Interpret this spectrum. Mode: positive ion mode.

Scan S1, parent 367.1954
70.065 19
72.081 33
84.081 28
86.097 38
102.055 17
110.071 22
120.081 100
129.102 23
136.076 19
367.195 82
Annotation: Ion formula probably C15H28N4NaO5+. Possibly formed in the source. Observed at 1.2 min.
Peaks:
  70.065: C4H8N+
  72.081: C4H10N+
  84.081: C5H10N+
  86.097: C5H12N+
  102.055: C4H8NO2+
  110.071: C5H8N3+
  120.081: C8H10N+
  136.076: C8H10NO+
  367.195: precursor

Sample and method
Organism: Mus musculus
Instrument: Q Exactive
Extract: methanol-water (1:1)
Method: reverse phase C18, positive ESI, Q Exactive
Material: jejunum
Study: ABX 3D Mouse Plates 1-16
Keywords: 3DMouse
